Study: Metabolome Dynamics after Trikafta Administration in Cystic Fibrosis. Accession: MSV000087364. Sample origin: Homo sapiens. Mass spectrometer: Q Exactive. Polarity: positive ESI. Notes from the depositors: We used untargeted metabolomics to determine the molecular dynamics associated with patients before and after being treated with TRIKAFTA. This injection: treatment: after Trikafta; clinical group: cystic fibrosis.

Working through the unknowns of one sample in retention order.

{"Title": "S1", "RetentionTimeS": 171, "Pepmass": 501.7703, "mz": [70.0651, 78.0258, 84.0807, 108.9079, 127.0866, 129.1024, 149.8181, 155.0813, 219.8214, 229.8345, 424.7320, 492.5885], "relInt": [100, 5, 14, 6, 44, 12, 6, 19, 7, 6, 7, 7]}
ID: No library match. Formula: undetermined. By mass alone: 155.0813 C7H11N2O2+, 129.1024 C6H13N2O+, 127.0866 C6H11N2O+, 84.0807 C5H10N+, 70.0651 C4H8N+. Possible markers: 70.0651 (proline immonium).

{"Title": "S2", "RetentionTimeS": 196, "ChargeState": "1+", "Pepmass": 396.1394, "mz": [70.0285, 88.0391, 98.0238, 120.0807, 140.0338, 143.0451, 151.1854, 166.0858, 167.0458, 173.0616, 185.0551, 195.8689, 203.0660, 231.0604, 232.1572, 302.1720], "relInt": [13, 33, 11, 100, 8, 13, 7, 52, 8, 6, 41, 7, 25, 26, 7, 9], "annotation": ["C3H4NO+", "C3H6NO2+", "C4H4NO2+", "C8H10N+", "C6H6NO3+", "C5H7N2O3+", "", "C9H12NO2+", "C7H7N2O3+", "", "C7H9N2O4+", "", "C7H11N2O5+", "C8H11N2O6+", "", ""]}
ID: Tentatively Asp-Asp-Phe, NC(CC(=O)O)C(=O)NC(CC(=O)O)C(=O)NC(Cc1ccccc1)C(=O)O or a related isomer (C17H21N3O8, [M+H]+). Class: Polypeptides. (p = 0.64).
Candidates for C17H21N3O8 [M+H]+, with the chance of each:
Asp-Asp-Phe, NC(CC(=O)O)C(=O)NC(CC(=O)O)C(=O)NC(Cc1ccccc1)C(=O)O (0.64)
other (0.36)

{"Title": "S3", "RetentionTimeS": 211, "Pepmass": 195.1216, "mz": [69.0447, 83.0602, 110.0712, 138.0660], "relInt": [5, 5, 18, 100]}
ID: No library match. Formula: undetermined. By mass alone: 69.0447 C3H5N2+.

{"Title": "S4", "RetentionTimeS": 255, "ChargeState": "1+", "Pepmass": 710.4080, "mz": [55.0546, 70.0651, 72.0807, 86.0963, 127.0864, 169.1335, 181.0962, 199.1083, 209.0921, 215.1391, 227.1020, 242.0939, 272.1616, 280.1657, 478.2650, 496.2762, 527.9340, 710.4033], "relInt": [5, 100, 69, 27, 10, 10, 12, 6, 10, 20, 6, 6, 10, 6, 8, 7, 6, 22], "annotation": ["C4H7+", "C4H8N+", "C4H10N+", "C5H12N+", "C6H11N2O+", "C9H17N2O+", "C9H13N2O2+", "C9H15N2O3+", "C10H13N2O3+", "C10H19N2O3+", "C10H15N2O4+", "", "C13H18N7+", "C14H22N3O3+", "", "C23H38N5O7+", "", "C33H56N7O10+ precursor"]}
ID: Likely CC(C)CC(NC(=O)C(NC(=O)C1CCCN1C(=O)C(N)CCC(=O)O)C(C)C)C(=O)NCC(=O)N1CCCC1C(=O)NC(C(=O)O)C(C)C or a close isomer (C33H55N7O10, [M+H]+). (p = 0.72).
Candidates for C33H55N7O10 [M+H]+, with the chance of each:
CC(C)CC(NC(=O)C(NC(=O)C1CCCN1C(=O)C(N)CCC(=O)O)C(C)C)C(=O)NCC(=O)N1CCCC1C(=O)NC(C(=O)O)C(C)C (0.72)
other (0.28)

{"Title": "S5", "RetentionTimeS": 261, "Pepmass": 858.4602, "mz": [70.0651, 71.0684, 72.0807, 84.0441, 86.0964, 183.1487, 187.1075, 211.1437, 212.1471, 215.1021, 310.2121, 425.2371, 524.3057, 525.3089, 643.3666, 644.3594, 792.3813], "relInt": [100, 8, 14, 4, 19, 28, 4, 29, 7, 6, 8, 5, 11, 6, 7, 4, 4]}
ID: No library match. Formula: undetermined. By mass alone: 86.0964 C5H12N+, 72.0807 C4H10N+, 70.0651 C4H8N+. Possible markers: 86.0964 (leucine or isoleucine immonium), 70.0651 (proline immonium).

{"Title": "S6", "RetentionTimeS": 272, "ChargeState": "1+", "Pepmass": 251.1853, "mz": [57.0337, 59.0493, 117.0908, 251.1841], "relInt": [11, 100, 21, 5], "annotation": ["C3H5O+", "C3H7O+", "C6H13O2+", "C12H27O5+ precursor"]}
ID: Tentatively Tetrapropylene glycol, CC(O)COC(C)COC(C)COC(C)CO (C12H26O5, [M+H]+). Class: Organooxygen compounds. (p = 0.54).
Candidates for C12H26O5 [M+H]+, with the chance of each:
Tetrapropylene glycol, CC(O)COC(C)COC(C)COC(C)CO (0.54)
CC(O)COCC(C)OC(C)COCC(C)O (0.07)
1-[2-[2-(2-hydroxypropoxy)propoxy]propoxy]propan-2-ol, CC(O)COCC(C)OCC(C)OCC(C)O (0.06)
3-[3-[3-(3-hydroxypropoxy)propoxy]propoxy]propan-1-ol, OCCCOCCCOCCCOCCCO (0.04)
other (0.29)

{"Title": "S7", "RetentionTimeS": 293, "ChargeState": "1+", "Pepmass": 643.3813, "mz": [70.0650, 86.0965, 120.0808, 127.0864, 155.0812, 183.1487, 211.1439, 342.2378, 643.3766], "relInt": [100, 13, 5, 25, 15, 25, 15, 31, 6], "annotation": ["C4H8N+", "C5H12N+", "C8H10N+", "C6H11N2O+", "C7H11N2O2+", "C10H19N2O+", "C11H19N2O2+", "C17H32N3O4+", "C33H51N6O7+ precursor"]}
ID: Tentatively CCC(C)C(NC(=O)C1CCCN1C(=O)C(Cc1ccccc1)NC(=O)C1CCCN1C(=O)CN)C(=O)NC(CC(C)C)C(=O)O or a related isomer (C33H50N6O7, [M+H]+). Class: Polypeptides. (p = 0.51).
Candidates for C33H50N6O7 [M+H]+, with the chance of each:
CCC(C)C(NC(=O)C1CCCN1C(=O)C(Cc1ccccc1)NC(=O)C1CCCN1C(=O)CN)C(=O)NC(CC(C)C)C(=O)O (0.13)
CCC(C)C(NC(=O)C(NC(=O)C1CCCN1C(=O)C(Cc1ccccc1)NC(=O)C1CCCN1C(=O)CN)C(C)CC)C(=O)O (0.05)
other (0.82)

{"Title": "S8", "RetentionTimeS": 355, "Pepmass": 274.1441, "mz": [57.0700, 70.0651, 71.0854, 85.1010, 88.0755, 102.0912, 106.0861, 230.2474, 256.2627], "relInt": [52, 72, 19, 7, 100, 24, 56, 5, 39], "annotation": ["C4H9+", "C4H8N+", "C5H11+", "C6H13+", "C4H10NO+", "C5H12NO+", "C4H12NO2+", "", ""]}
ID: Ion formula probably C16H20NO3+. (p = 0.72)

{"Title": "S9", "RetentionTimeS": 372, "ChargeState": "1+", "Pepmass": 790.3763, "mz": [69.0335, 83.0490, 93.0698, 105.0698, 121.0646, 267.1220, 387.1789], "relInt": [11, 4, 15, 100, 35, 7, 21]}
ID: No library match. Formula: undetermined. By mass alone: 121.0646 C8H9O+, 105.0698 C8H9+, 93.0698 C7H9+, 69.0335 C4H5O+.

{"Title": "S10", "RetentionTimeS": 399, "ChargeState": "1+", "Pepmass": 476.2625, "mz": [69.0336, 107.0852, 119.0854, 133.0650, 135.0804, 147.0643, 281.1384, 415.2078], "relInt": [6, 15, 100, 6, 21, 4, 4, 5], "annotation": ["C4H5O+", "C8H11+", "C9H11+", "C9H9O+", "C9H11O+", "C6H11O4+", "C15H21O5+", ""]}
ID: Ion formula probably C26H38NO7+. (p = 0.61)

{"Title": "S11", "RetentionTimeS": 438, "ChargeState": "1+", "Pepmass": 267.1715, "mz": [98.9840, 99.0439, 155.0467, 211.1085], "relInt": [100, 10, 10, 4], "annotation": ["H4O4P+", "", "C4H12O4P+", "C8H20O4P+ (piece *OP(=O)(OCCCC)OCCCC)"]}
ID: Likely Tributyl phosphate, CCCCOP(=O)(OCCCC)OCCCC (C12H27O4P, [M+H]+). Class: Organic phosphoric acids and derivatives. (p = 0.90).
Candidates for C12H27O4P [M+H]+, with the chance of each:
Tributyl phosphate, CCCCOP(=O)(OCCCC)OCCCC (0.90)
other (0.10)
